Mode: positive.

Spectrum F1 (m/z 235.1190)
'56.0500','0.03' (C3H6N+ (loss of C8H9N3O2))
'60.0449','0.05' (C2H6NO+ (loss of C9H9N3O))
'69.0703','0.02' (C5H9+ (loss of C6H6N4O2))
'70.0655','0.15' (C4H8N+ pyrrolinium (proline/pyrrolidine immonium))
'72.0811','0.06' (C4H10N+ (loss of C7H5N3O2))
'74.0603','0.04' (C3H8NO+ (loss of C8H7N3O))
'84.0446','0.04' (C4H6NO+ (loss of C7H9N3O))
'84.0809','0.09' (C5H10N+ (loss of C6H5N3O2))
'86.0966','0.31' (C5H12N+ (loss of C6H3N3O2))
'87.0999','0.18'
'88.0394','0.02' (C3H6NO2+ (loss of C8H9N3))
'102.0552','0.02' (C4H8NO2+ (loss of C7H7N3))
'104.0530','0.05'
'110.0715','0.21' (C5H8N3+ histidine immonium)
'116.0707','0.02' (C5H10NO2+ (loss of C6H5N3))
'120.0659','0.03'
'129.1026','0.05'
'130.0502','0.03'
'130.0866','0.03' (C6H12NO2+ (loss of C5H3N3))
'142.0503','0.02'
'148.0608','0.02'
'156.0770','0.04' (C6H10N3O2+ (loss of C5H5N))
'162.1027','0.05' (C9H12N3+ (loss of C2H3NO2))
'165.1025','0.03' (C9H13N2O+ (loss of C2H2N2O))
'166.0613','0.05' (C7H8N3O2+ (loss of C4H7N))
'207.1243','0.03' (C10H15N4O+ (loss of CO))
'217.0820','0.02'
'235.1191','1.00' (precursor)
Interpretation: [M+H]+ of C11H14N4O2, probably Cyclo(his-pro), O=C1C(Cc2cnc[nH]2)N=C(O)C2CCCN12. Estimated probability 0.74. Observed at 19 s.
Candidates for C11H14N4O2 [M+H]+, with the chance of each: 74% Cyclo(his-pro), O=C1C(Cc2cnc[nH]2)N=C(O)C2CCCN12; 26% something else

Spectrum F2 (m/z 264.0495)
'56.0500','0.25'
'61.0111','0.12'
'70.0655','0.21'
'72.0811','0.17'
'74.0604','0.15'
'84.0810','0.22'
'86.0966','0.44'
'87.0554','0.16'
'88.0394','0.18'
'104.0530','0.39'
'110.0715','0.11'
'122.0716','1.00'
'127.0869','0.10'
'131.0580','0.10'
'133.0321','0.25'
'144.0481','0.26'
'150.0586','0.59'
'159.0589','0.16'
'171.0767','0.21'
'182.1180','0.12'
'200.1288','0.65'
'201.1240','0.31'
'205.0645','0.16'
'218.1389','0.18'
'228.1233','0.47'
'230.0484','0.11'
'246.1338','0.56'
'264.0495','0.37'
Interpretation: Small ions: 110.0715 C5H8N3+, 88.0394 C3H6NO2+, 87.0554 C3H7N2O+, 74.0604 C3H8NO+, 70.0655 C4H8N+, 56.0500 C3H6N+. Often a marker: 70.0655 (proline immonium); isomers are possible. Observed at 23 s.

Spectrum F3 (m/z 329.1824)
'70.0655','1.00' (C4H8N+)
'72.0811','0.29' (C4H10N+)
'84.0809','0.22' (C5H10N+)
'86.0966','0.33' (C5H12N+)
'87.0554','0.10' (C3H7N2O+)
'115.0869','0.25' (C5H11N2O+)
'116.0708','0.13' (C5H10NO2+)
'118.0865','0.15' (C5H12NO2+)
'129.1025','0.26' (C6H13N2O+)
'130.0502','0.10' (C5H8NO3+ (loss of C9H17N3O2))
'143.0819','0.35' (C6H11N2O2+ (loss of C8H14N2O3))
'143.1183','0.10' (C7H15N2O+ (loss of C7H10N2O4))
'147.0767','0.16' (C5H11N2O3+ (loss of C9H14N2O2))
'157.1337','0.09' (C8H17N2O+ (loss of C6H8N2O4))
'184.1084','0.10' (C8H14N3O2+ (loss of C6H11NO3))
'189.1239','0.34' (C8H17N2O3+ (loss of C6H8N2O2))
'195.0770','0.11' (C9H11N2O3+ (loss of C5H14N2O2))
'196.1451','0.12' (C10H18N3O+ (loss of C4H7NO4))
'197.1290','0.16' (C10H17N2O2+ (loss of C4H8N2O3))
'212.1033','0.09' (C9H14N3O3+ (loss of C5H11NO2))
'214.1192','0.10' (C9H16N3O3+ (loss of C5H9NO2))
'215.1392','0.59' (C10H19N2O3+ (loss of C4H6N2O2))
'225.1236','0.46' (C11H17N2O3+ (loss of C3H8N2O2))
'253.1184','0.35' (C12H17N2O4+ (loss of C2H8N2O))
'295.1292','0.55'
'311.1717','0.10' (C14H23N4O4+ (loss of H2O))
'312.1557','0.24' (C14H22N3O5+ (loss of NH3))
'329.1823','0.13' (precursor)
Interpretation: [M+H]+ of C14H24N4O5; a weak lead is Asn-Pro-Val, CC(C)C(NC(=O)C1CCCN1C(=O)C(N)CC(N)=O)C(=O)O or something close to it. Estimated probability 0.64. Observed at 29 s.
Candidates for C14H24N4O5 [M+H]+, with the chance of each: 64% Asn-Pro-Val, CC(C)C(NC(=O)C1CCCN1C(=O)C(N)CC(N)=O)C(=O)O; 36% something else

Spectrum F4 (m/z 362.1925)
'56.0501','0.05' (C3H6N+)
'70.0655','0.15' (C4H8N+)
'72.0811','0.14' (C4H10N+)
'74.0603','0.12' (C3H8NO+)
'84.0446','0.12' (C4H6NO+)
'84.0810','0.12' (C5H10N+)
'86.0966','1.00' (C5H12N+)
'87.0556','0.05' (C3H7N2O+)
'87.0999','0.09'
'88.0394','0.07' (C3H6NO2+)
'102.0551','0.12' (C4H8NO2+)
'104.0532','0.05'
'110.0717','0.05' (C5H8N3+)
'116.0711','0.05' (C5H10NO2+)
'120.0659','0.27' (C4H10NO3+)
'129.1025','0.09' (C6H13N2O+)
'132.1026','0.05' (C6H14NO2+)
'148.0608','0.07' (C5H10NO4+)
'185.0929','0.05' (C8H13N2O3+ (loss of C7H15NO4))
'187.1445','0.19' (C9H19N2O2+ (loss of C6H9NO5))
'197.1290','0.14' (C10H17N2O2+ (loss of C5H11NO5))
'201.1238','0.14' (C9H17N2O3+ (loss of C6H11NO4))
'213.0878','0.06' (C9H13N2O4+ (loss of C6H15NO3))
'215.1392','0.40' (C10H19N2O3+ (loss of C5H9NO4))
'216.1429','0.05'
'230.0777','0.06' (C8H12N3O5+ (loss of C7H16O2))
'231.0977','0.11' (C9H15N2O5+ (loss of C6H13NO2))
'243.1343','0.13' (C11H19N2O4+ (loss of C4H9NO3))
Interpretation: [M+H]+ of C15H27N3O7; a weak lead is Leu-Thr-Glu, CC(C)CC(N)C(=O)NC(C(=O)NC(CCC(=O)O)C(=O)O)C(C)O or something close to it. Estimated probability 0.51. Observed at 34 s.
Candidates for C15H27N3O7 [M+H]+, with the chance of each: 9% Leu-Glu-Thr, CC(C)CC(N)C(=O)NC(CCC(=O)O)C(=O)NC(C(=O)O)C(C)O; 5% Ile-Glu-Thr, CCC(C)C(N)C(=O)NC(CCC(=O)O)C(=O)NC(C(=O)O)C(C)O; 4% Leu-Thr-Glu, CC(C)CC(N)C(=O)NC(C(=O)NC(CCC(=O)O)C(=O)O)C(C)O; 82% something else

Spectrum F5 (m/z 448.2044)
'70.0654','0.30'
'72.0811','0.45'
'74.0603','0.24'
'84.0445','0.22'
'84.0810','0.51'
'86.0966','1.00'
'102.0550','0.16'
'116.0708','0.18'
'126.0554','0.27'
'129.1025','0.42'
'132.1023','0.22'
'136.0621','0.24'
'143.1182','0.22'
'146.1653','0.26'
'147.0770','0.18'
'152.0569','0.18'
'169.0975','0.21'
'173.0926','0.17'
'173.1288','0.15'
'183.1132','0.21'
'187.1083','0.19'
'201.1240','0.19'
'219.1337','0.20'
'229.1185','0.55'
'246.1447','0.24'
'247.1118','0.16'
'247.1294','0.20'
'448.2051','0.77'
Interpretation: Small ions: 173.1288 C8H17N2O2+, 173.0926 C7H13N2O3+, 169.0975 C8H13N2O2+, 147.0770 C5H11N2O3+, 146.1653 C7H20N3+, 143.1182 C7H15N2O+, 136.0621 C5H6N5+, 132.1023 C6H14NO2+, 129.1025 C6H13N2O+, 126.0554 C6H8NO2+, 116.0708 C5H10NO2+, 102.0550 C4H8NO2+, 86.0966 C5H12N+, 84.0810 C5H10N+, 84.0445 C4H6NO+, 74.0603 C3H8NO+, 72.0811 C4H10N+, 70.0654 C4H8N+. Often a marker: 136.0621 (protonated adenine), 86.0966 (leucine or isoleucine immonium), 84.0810 (lysine or pipecolate immonium); isomers are possible. Ranked ion formulas (unconfirmed): C17H30N5O9+ (100% of fragment height). Observed at 35 s.

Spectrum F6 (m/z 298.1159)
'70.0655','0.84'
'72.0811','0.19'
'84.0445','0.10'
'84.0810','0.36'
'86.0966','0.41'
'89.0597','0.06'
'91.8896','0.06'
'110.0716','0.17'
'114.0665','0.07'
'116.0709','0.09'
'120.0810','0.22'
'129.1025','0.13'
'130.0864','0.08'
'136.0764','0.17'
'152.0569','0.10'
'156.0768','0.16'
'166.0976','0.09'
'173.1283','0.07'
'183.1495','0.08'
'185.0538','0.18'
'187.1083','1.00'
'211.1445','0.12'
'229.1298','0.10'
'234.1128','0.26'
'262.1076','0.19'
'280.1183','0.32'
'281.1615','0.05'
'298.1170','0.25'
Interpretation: Small ions: 166.0976 C8H12N3O+, 156.0768 C6H10N3O2+, 136.0764 C8H10NO+, 130.0864 C6H12NO2+, 129.1025 C6H13N2O+, 120.0810 C8H10N+, 116.0709 C5H10NO2+, 114.0665 C4H8N3O+, 110.0716 C5H8N3+, 89.0597 C4H9O2+, 86.0966 C5H12N+, 84.0810 C5H10N+, 84.0445 C4H6NO+, 72.0811 C4H10N+, 70.0655 C4H8N+. Often a marker: 136.0764 (tyrosine immonium), 120.0810 (phenylalanine immonium), 110.0716 (histidine immonium); isomers are possible. Observed at 36 s.

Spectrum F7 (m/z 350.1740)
'56.0500','0.21' (C3H6N+)
'70.0655','0.45' (C4H8N+)
'72.0811','0.75' (C4H10N+)
'74.0603','0.27' (C3H8NO+)
'84.0446','0.28' (C4H6NO+)
'84.0809','0.28' (C5H10N+)
'86.0966','0.55' (C5H12N+)
'101.0712','0.11' (C4H9N2O+)
'102.0551','0.13' (C4H8NO2+)
'104.0530','0.41' (C4H10NS+)
'120.0811','1.00' (C8H10N+)
'129.1026','0.23' (C6H13N2O+)
'130.0503','0.78' (C5H8NO3+)
'136.0762','0.69' (C8H10NO+)
'147.0767','0.94' (C5H11N2O3+)
'158.1001','0.44' (C8H16NS+ (loss of C6H12N2O5))
'169.1337','0.24' (C9H17N2O+ (loss of C5H11NO4S))
'177.1026','0.36' (C10H13N2O+ (loss of C4H15NO4S))
'187.1081','0.30' (C8H15N2O3+ (loss of C6H13NO2S))
'201.1240','0.18' (C9H17N2O3+ (loss of C5H11NO2S))
'202.1277','0.12'
'203.1219','0.92' (C9H19N2OS+ (loss of C5H9NO4))
'231.1165','0.28' (C10H19N2O2S+ (loss of C4H9NO3))
'233.1317','0.26' (C10H21N2O2S+ (loss of C4H7NO3))
'235.1444','0.31' (C13H19N2O2+ (loss of CH9NO3S))
'249.1238','0.11' (C13H17N2O3+ (loss of CH11NO2S))
'267.1344','0.18' (C13H19N2O4+ (loss of CH9NOS))
'350.1718','0.10' (precursor)
Interpretation: Ion formula probably C14H28N3O5S+. This spectrum alone may not be enough to confirm it. Estimated probability 0.69. Observed at 36 s.
Candidates for C14H27N3O5S [M+H]+, with the chance of each: 31% Thr-Val-Met, CSCCC(NC(=O)C(NC(=O)C(N)C(C)O)C(C)C)C(=O)O; 69% something else

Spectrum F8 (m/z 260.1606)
'83.0605','0.07' (C4H7N2+ (loss of C7H15NO4))
'84.0445','0.68' (C4H6NO+ (loss of C7H16N2O3))
'84.0809','0.02'
'86.0965','1.00' (C5H12N+ (loss of C6H10N2O4))
'87.0998','0.04'
'101.0710','0.08' (C4H9N2O+ (loss of C7H13NO3))
'102.0550','0.14' (C4H8NO2+ (loss of C7H14N2O2))
'113.0711','0.02'
'129.0661','0.16' (C5H9N2O2+ (loss of C6H13NO2))
'132.1022','0.90' (C6H14NO2+ (loss of C5H8N2O2))
'133.1054','0.04'
'141.0662','0.08' (C6H9N2O2+ (loss of C5H13NO2))
'143.1182','0.08' (C7H15N2O+ (loss of C4H7NO3))
'160.0870','0.02'
'196.1449','0.03'
'197.1290','0.90' (C10H17N2O2+ (loss of CH5NO2))
'198.1324','0.06'
'225.1234','0.06' (C11H17N2O3+ (loss of H2O + NH3))
'242.1500','0.16' (C11H20N3O3+ (loss of H2O))
'243.1340','0.60' (C11H19N2O4+ (loss of NH3))
'244.1376','0.05'
Interpretation: [M+H]+ of C11H21N3O4; a weak lead is Gln-Leu, CC(C)CC(NC(=O)C(N)CCC(N)=O)C(=O)O or something close to it. Estimated probability 0.53. Observed at 38 s.
Candidates for C11H21N3O4 [M+H]+, with the chance of each: 53% Gln-Leu, CC(C)CC(NC(=O)C(N)CCC(N)=O)C(=O)O; 5% Gln-Ile, CCC(C)C(NC(=O)C(N)CCC(N)=O)C(=O)O; 42% something else

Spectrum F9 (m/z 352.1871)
'70.0655','0.13' (C4H8N+)
'72.0811','0.40' (C4H10N+)
'74.0604','0.03'
'81.0337','0.16' (C5H5O+)
'84.0447','0.04' (C4H6NO+)
'84.0810','0.13' (C5H10N+)
'86.0966','0.09' (C5H12N+)
'110.0717','0.05' (C5H8N3+)
'120.0811','0.42' (C8H10N+)
'121.0846','0.03'
'129.1026','0.09' (C6H13N2O+)
'130.0504','0.03'
'130.0869','0.04'
'136.0762','1.00' (C8H10NO+)
'137.0796','0.08'
'147.0591','0.17'
'147.0768','0.03'
'189.1242','0.03'
'191.1182','0.08' (C11H15N2O+ (loss of C6H11NO4))
'201.1242','0.03'
'207.0628','0.03'
'219.1133','0.03'
'224.0890','0.12'
'235.1443','0.47' (C13H19N2O2+ (loss of C4H7NO3))
'236.1480','0.05'
'253.1185','0.09' (C12H17N2O4+ (loss of C5H9NO))
'263.1385','0.08' (C14H19N2O3+ (loss of C3H7NO2))
'282.1435','0.06'
Interpretation: [M+H]+ of C17H25N3O5; a weak lead is Tyr-Val-Ala, CC(NC(=O)C(NC(=O)C(N)Cc1ccc(O)cc1)C(C)C)C(=O)O or something close to it. Estimated probability 0.52. Observed at 39 s.
Candidates for C17H25N3O5 [M+H]+, with the chance of each: 13% Tyr-Val-Ala, CC(NC(=O)C(NC(=O)C(N)Cc1ccc(O)cc1)C(C)C)C(=O)O; 12% Tyr-Ala-Val, CC(NC(=O)C(N)Cc1ccc(O)cc1)C(=O)NC(C(=O)O)C(C)C; 3% Val-Tyr-Ala, CC(NC(=O)C(Cc1ccc(O)cc1)NC(=O)C(N)C(C)C)C(=O)O; 72% something else

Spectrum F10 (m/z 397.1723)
'60.0449','0.07' (C2H6NO+)
'70.0655','0.17' (C4H8N+)
'84.0447','0.12' (C4H6NO+)
'84.0810','0.29' (C5H10N+)
'86.0965','0.15' (C5H12N+)
'87.0555','0.11' (C3H7N2O+)
'102.0551','0.08' (C4H8NO2+)
'110.0715','0.13' (C5H8N3+)
'120.0811','0.43' (C8H10N+)
'129.1024','0.10' (C6H13N2O+)
'129.8260','0.05'
'130.0867','0.05' (C6H12NO2+)
'136.0760','0.09' (C8H10NO+)
'145.0611','0.16' (C5H9N2O3+)
'156.0769','0.06' (C6H10N3O2+)
'162.0915','0.12' (C10H12NO+)
'189.0878','0.08' (C7H13N2O4+)
'195.0877','0.07' (C8H11N4O2+)
'207.1134','1.00' (C11H15N2O2+ (loss of C6H10N2O5))
'208.1161','0.14'
'235.1079','0.17' (C12H15N2O3+ (loss of C5H10N2O4))
'283.1024','0.11'
'284.0850','0.13'
'284.1042','0.07' (C15H14N3O3+ (loss of C2H11NO4))
'286.1007','0.05'
'296.7760','0.06'
'339.0915','0.06'
'397.1682','0.07' (precursor)
Interpretation: Ion formula probably C17H25N4O7+. This spectrum alone may not be enough to confirm it. Estimated probability 0.61. Observed at 42 s.
Candidates for C17H24N4O7 [M+H]+, with the chance of each: 10% NC(CO)C(=O)NCC(=O)NC(CO)C(=O)NC(Cc1ccccc1)C(=O)O (in silico); 5% NCC(=O)NC(CO)C(=O)NC(CO)C(=O)NC(Cc1ccccc1)C(=O)O; 85% something else

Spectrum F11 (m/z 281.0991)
'56.0500','0.43' (C3H6N+)
'60.0450','0.04'
'61.0111','0.10' (C2H5S+)
'70.0656','0.05' (C4H8N+)
'72.0811','0.18' (C4H10N+)
'74.0605','0.04' (C3H8NO+)
'84.0809','0.09' (C5H10N+ (loss of C5H11NO3S2))
'86.0966','0.06' (C5H12N+ (loss of C5H9NO3S2))
'104.0529','1.00' (C4H10NS+ (loss of C6H11NO3S))
'105.0565','0.04'
'106.0489','0.03'
'110.0717','0.03'
'116.0711','0.02'
'119.0497','0.03'
'120.0812','0.04' (C8H10N+ (loss of C2H11NO3S2))
'129.1026','0.04' (C6H13N2O+ (loss of C4H8O2S2))
'133.0323','0.05' (C5H9O2S+ (loss of C5H12N2OS))
'136.0761','0.63' (C8H10NO+ (loss of C2H11NO2S2))
'137.0795','0.07'
'150.0586','0.23' (C5H12NO2S+ (loss of C5H9NOS))
'169.0586','0.19'
'170.0427','0.02'
'233.0959','0.04' (C9H17N2O3S+ (loss of CH4S))
'235.1444','0.04'
'244.1661','0.02'
'264.1231','0.02'
'268.1291','0.03'
'281.0987','0.07' (precursor)
Interpretation: [M+H]+ of C10H20N2O3S2; probably H-met-met-oh, CSCCC(N)C(=O)NC(CCSC)C(=O)O or a near isomer. Estimated probability 0.74. Observed at 46 s.
Candidates for C10H20N2O3S2 [M+H]+, with the chance of each: 74% H-met-met-oh, CSCCC(N)C(=O)NC(CCSC)C(=O)O; 26% something else

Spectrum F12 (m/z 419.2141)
'60.0449','0.09' (C2H6NO+)
'70.0655','0.15' (C4H8N+)
'72.0811','0.10' (C4H10N+)
'74.0603','0.08' (C3H8NO+)
'84.0810','0.04' (C5H10N+)
'86.0966','1.00' (C5H12N+)
'87.0554','0.03'
'87.0999','0.05'
'88.0393','0.04'
'90.0550','0.05' (C3H8NO2+)
'102.0551','0.06' (C4H8NO2+)
'120.0810','0.05' (C8H10N+)
'126.0554','0.08' (C6H8NO2+)
'129.1025','0.05' (C6H13N2O+)
'143.1183','0.05' (C7H15N2O+)
'154.0501','0.09' (C7H8NO3+)
'171.0768','0.07' (C7H11N2O3+)
'173.1288','0.05' (C8H17N2O2+)
'187.1081','0.05' (C8H15N2O3+)
'187.1448','0.04'
'189.0874','0.23' (C7H13N2O4+)
'197.1293','0.04'
'201.1236','0.06' (C9H17N2O3+)
'202.0826','0.04'
'203.1394','0.28' (C9H19N2O3+)
'216.0982','0.04'
'217.0820','0.35' (C8H13N2O5+)
'330.1664','0.05' (C14H24N3O6+ (loss of C3H7NO2))
Interpretation: Ion C17H31N4O8+, likely [M+H]+ of C17H30N4O8; structure open. Estimated probability 0.90. Observed at 47 s.

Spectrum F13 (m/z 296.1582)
'60.0482','0.04'
'64.9088','0.04'
'70.0656','0.18' (C4H8N+)
'72.0812','0.10' (C4H10N+)
'80.0500','0.04' (C5H6N+)
'82.9538','0.04'
'84.0811','0.19' (C5H10N+)
'85.0288','0.04' (C4H5O2+)
'86.0967','0.15' (C5H12N+)
'110.0716','0.06' (C5H8N3+ (loss of C7H15NaO4))
'120.0811','0.09' (C8H10N+ (loss of C4H13N2NaO4))
'129.1028','0.12' (C6H13N2O+ (loss of C6H10NNaO3))
'130.0869','0.12' (C6H12NO2+ (loss of C6H11N2NaO2))
'134.0971','0.11' (C9H12N+ (loss of C3H11N2NaO4))
'136.0764','0.07' (C8H10NO+ (loss of C4H13N2NaO3))
'154.0845','0.08' (C6H13NNaO2+ (loss of C6H10N2O2))
'156.0769','0.05' (C6H10N3O2+ (loss of C6H13NaO2))
'158.9118','0.05'
'183.0745','0.86' (C6H12N2NaO3+ (loss of C6H11NO))
'185.0541','0.07' (C5H10N2NaO4+ (loss of C7H13N))
'197.0902','0.24' (C7H14N2NaO3+ (loss of C5H9NO))
'207.1136','0.05' (C11H15N2O2+ (loss of CH8NNaO2))
'210.0509','0.12'
'255.2151','0.04'
'259.0814','0.05'
'267.0728','0.07'
'278.1503','0.19'
'296.1584','1.00' (precursor)
Interpretation: Ion formula probably C12H23N3NaO4+. This ion alone may not settle the call. Estimated probability 0.80. Observed at 48 s.

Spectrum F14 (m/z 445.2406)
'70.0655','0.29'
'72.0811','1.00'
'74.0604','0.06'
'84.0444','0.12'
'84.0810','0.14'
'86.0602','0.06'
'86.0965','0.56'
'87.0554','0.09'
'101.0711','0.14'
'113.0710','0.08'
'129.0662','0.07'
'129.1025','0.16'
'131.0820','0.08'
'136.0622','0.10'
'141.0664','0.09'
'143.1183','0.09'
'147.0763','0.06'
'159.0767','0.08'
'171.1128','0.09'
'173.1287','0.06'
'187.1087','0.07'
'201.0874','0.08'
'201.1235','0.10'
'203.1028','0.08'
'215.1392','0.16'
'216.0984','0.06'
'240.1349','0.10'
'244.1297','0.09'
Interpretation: Small ions: 173.1287 C8H17N2O2+, 171.1128 C8H15N2O2+, 159.0767 C6H11N2O3+, 147.0763 C5H11N2O3+, 143.1183 C7H15N2O+, 141.0664 C6H9N2O2+, 136.0622 C5H6N5+, 131.0820 C5H11N2O2+, 129.1025 C6H13N2O+, 129.0662 C5H9N2O2+, 113.0710 C5H9N2O+, 101.0711 C4H9N2O+, 87.0554 C3H7N2O+, 86.0965 C5H12N+, 86.0602 C4H8NO+, 84.0810 C5H10N+, 84.0444 C4H6NO+, 74.0604 C3H8NO+, 72.0811 C4H10N+, 70.0655 C4H8N+. Often a marker: 86.0965 (leucine or isoleucine immonium), 70.0655 (proline immonium); isomers are possible. Ranked ion formulas (unconfirmed): C18H33N6O7+ (100% of fragment height). Observed at 50 s.

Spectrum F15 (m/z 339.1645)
'56.0500','0.02'
'60.0448','0.03' (C2H6NO+)
'70.0654','0.06' (C4H8N+)
'72.0810','0.04' (C4H10N+)
'84.0445','0.04' (C4H6NO+)
'84.0808','0.10' (C5H10N+)
'86.0965','0.09' (C5H12N+)
'102.0552','0.03' (C4H8NO2+)
'104.0529','0.03'
'110.0713','0.04' (C5H8N3+)
'120.0809','0.05' (C8H10N+)
'123.0531','0.02'
'126.0557','0.02'
'129.1025','0.04' (C6H13N2O+)
'130.0866','0.08' (C6H12NO2+)
'155.0430','0.03' (C4H8N2NaO3+ (loss of C9H16N2O2))
'155.0874','0.02'
'156.0268','0.03' (C4H7NNaO4+ (loss of C9H17N3O))
'157.1487','0.02'
'159.1126','0.03' (C7H15N2O2+ (loss of C6H9N2NaO3))
'192.0271','0.03' (C7H7NNaO4+ (loss of C6H17N3O))
'208.0695','0.04' (C7H11N3NaO3+ (loss of C6H13NO2))
'209.0536','0.07' (C7H10N2NaO4+ (loss of C6H14N2O))
'226.0799','0.62' (C7H13N3NaO4+ (loss of C6H11NO))
'227.0640','0.34' (C7H12N2NaO5+ (loss of C6H12N2))
'227.0830','0.05'
'228.0665','0.02'
'339.1640','1.00' (precursor)
Interpretation: Ion C13H24N4NaO5+, likely [M+Na]+ of C13H24N4O5; structure open. This ion alone may not settle the call. Estimated probability 0.89. Observed at 50 s.

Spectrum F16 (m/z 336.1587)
'56.0500','0.04' (C3H6N+)
'60.0449','0.06' (C2H6NO+)
'70.0655','0.16' (C4H8N+)
'72.0811','0.23' (C4H10N+)
'84.0809','0.08' (C5H10N+)
'86.0965','0.08' (C5H12N+)
'87.0554','0.11' (C3H7N2O+)
'91.8889','0.02'
'104.0530','0.08' (C4H10NS+)
'114.0915','0.10' (C6H12NO+)
'116.0709','0.03'
'120.0812','0.16' (C8H10N+)
'127.0504','0.03'
'127.0871','0.02'
'130.0867','0.05' (C6H12NO2+)
'133.0320','0.04' (C5H9O2S+)
'136.0762','0.03'
'150.0586','0.23' (C5H12NO2S+ (loss of C8H14N2O3))
'156.0768','0.02'
'159.1130','1.00' (C7H15N2O2+ (loss of C6H11NO3S))
'160.1105','0.02'
'160.1161','0.09'
'187.1082','0.21' (C8H15N2O3+ (loss of C5H11NO2S))
'188.1118','0.03'
'191.1184','0.04'
'193.8633','0.02'
'234.1237','0.04' (C12H16N3O2+ (loss of CH10O3S))
'274.1192','0.03'
Interpretation: [M+H]+ of C13H25N3O5S; a weak lead is Ser-Val-Met, CSCCC(NC(=O)C(NC(=O)C(N)CO)C(C)C)C(=O)O or something close to it. Likely class: Carboxylic acids and derivatives. Estimated probability 0.63. Observed at 52 s.
Candidates for C13H25N3O5S [M+H]+, with the chance of each: 63% Ser-Val-Met, CSCCC(NC(=O)C(NC(=O)C(N)CO)C(C)C)C(=O)O; 37% something else

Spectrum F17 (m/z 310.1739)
'60.0448','0.03' (C2H6NO+)
'69.0451','0.05' (C3H5N2+)
'70.0655','0.07' (C4H8N+)
'72.0810','0.10' (C4H10N+)
'74.0603','0.07' (C3H8NO+)
'77.9606','0.03'
'84.0809','0.10' (C5H10N+)
'86.0964','0.09' (C5H12N+)
'99.0554','0.07' (C4H7N2O+)
'110.0713','0.05' (C5H8N3+)
'117.0661','0.10' (C4H9N2O2+ (loss of C9H16NNaO2))
'120.0811','0.46' (C8H10N+ (loss of C5H15N2NaO4))
'121.0843','0.03'
'129.1026','0.05' (C6H13N2O+ (loss of C7H12NNaO3))
'130.0864','0.03' (C6H12NO2+ (loss of C7H13N2NaO2))
'136.0759','0.04' (C8H10NO+ (loss of C5H15N2NaO3))
'140.0686','0.11' (C5H11NNaO2+ (loss of C8H14N2O2))
'145.0611','0.08' (C5H9N2O3+ (loss of C8H16NNaO))
'150.0530','0.03' (C6H9NNaO2+ (loss of C7H16N2O2))
'155.0424','0.04' (C4H8N2NaO3+ (loss of C9H17NO))
'166.0865','0.48' (C9H12NO2+ (loss of C4H13N2NaO2))
'199.0695','0.14' (C6H12N2NaO4+ (loss of C7H13N))
'207.1133','0.14' (C11H15N2O2+ (loss of C2H10NNaO2))
'211.1057','0.47' (C8H16N2NaO3+ (loss of C5H9NO))
'253.1187','0.03'
'287.1281','0.04'
'292.1280','0.03'
'310.1740','1.00' (precursor)
Interpretation: Ion C13H25N3NaO4+, likely [M+Na]+ of C13H25N3O4; structure open. Estimated probability 0.71. Observed at 52 s.

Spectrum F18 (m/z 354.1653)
'70.0654','0.12' (C4H8N+)
'72.0811','0.07' (C4H10N+)
'74.0604','0.04' (C3H8NO+)
'84.0446','0.04' (C4H6NO+)
'84.0809','0.15' (C5H10N+)
'86.0966','0.10' (C5H12N+)
'87.0555','0.13' (C3H7N2O+)
'91.8892','0.04'
'110.0714','0.07' (C5H8N3+)
'116.0711','0.04'
'120.0810','0.52' (C8H10N+)
'121.0844','0.12'
'136.0764','0.04' (C8H10NO+)
'144.0810','0.04' (C10H10N+)
'156.0768','0.05' (C6H10N3O2+ (loss of C10H14O4))
'162.0914','0.12' (C10H12NO+ (loss of C6H12N2O5))
'177.1026','0.04'
'181.0498','0.06' (C9H9O4+ (loss of C7H15N3O2))
'207.1132','1.00' (C11H15N2O2+ (loss of C5H9NO4))
'208.1167','0.08'
'235.1078','0.09' (C12H15N2O3+ (loss of C4H9NO3))
'240.0956','0.06'
'241.0795','0.10'
'249.1240','0.07' (C13H17N2O3+ (loss of C3H7NO3))
'259.0125','0.06'
'320.0586','0.04'
'336.1550','0.12' (C16H22N3O5+ (loss of H2O))
'354.1638','0.11' (precursor)
Interpretation: [M+H]+ of C16H23N3O6; a weak lead is Ser-Phe-Thr, CC(O)C(NC(=O)C(Cc1ccccc1)NC(=O)C(N)CO)C(=O)O or something close to it. Estimated probability 0.52. Observed at 53 s.
Candidates for C16H23N3O6 [M+H]+, with the chance of each: 52% Ser-Phe-Thr, CC(O)C(NC(=O)C(Cc1ccccc1)NC(=O)C(N)CO)C(=O)O; 4% Phe-Ser-Thr, CC(O)C(NC(=O)C(CO)NC(=O)C(N)Cc1ccccc1)C(=O)O; 44% something else

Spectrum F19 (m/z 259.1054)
'70.0655','0.22' (C4H8N+ (loss of C8H8NNaO3))
'72.0811','0.53' (C4H10N+ (loss of C8H6NNaO3))
'84.0445','0.11' (C4H6NO+ (loss of C8H10NNaO2))
'84.0809','0.22' (C5H10N+ (loss of C7H6NNaO3))
'86.0965','1.00' (C5H12N+ (loss of C7H4NNaO3))
'100.0758','0.12' (C5H10NO+ (loss of C7H6NNaO2))
'101.0710','0.25' (C4H9N2O+ (loss of C8H7NaO2))
'102.0550','0.07' (C4H8NO2+ (loss of C8H8NNaO))
'112.0371','0.09' (C3H7NNaO2+ (loss of C9H9NO))
'115.0871','0.07' (C5H11N2O+ (loss of C7H5NaO2))
'116.0707','0.16' (C5H10NO2+ (loss of C7H6NNaO))
'120.0810','0.14' (C8H10N+ (loss of C4H6NNaO3))
'129.0661','0.23' (C5H9N2O2+ (loss of C7H7NaO))
'129.1025','0.18' (C6H13N2O+ (loss of C6H3NaO2))
'130.0865','0.10' (C6H12NO2+ (loss of C6H4NNaO))
'132.1023','0.81' (C6H14NO2+ (loss of C6H2NNaO))
'143.1181','0.27'
'158.0925','0.14'
'162.0762','0.13'
'175.1194','0.09'
'188.0688','0.15' (C9H11NNaO2+ (loss of C3H5NO))
'189.1236','0.45'
'197.1291','0.12'
'200.1286','0.08'
'224.0918','0.05'
'242.1500','0.13'
'243.1342','0.12'
'259.1053','0.72' (precursor)
Interpretation: [M+Na]+ of C12H16N2O3; a weak lead is Ala-phe, CC(N)C(=O)NC(Cc1ccccc1)C(=O)O or something close to it. This ion alone may not settle the call. Estimated probability 0.65. Observed at 57 s.
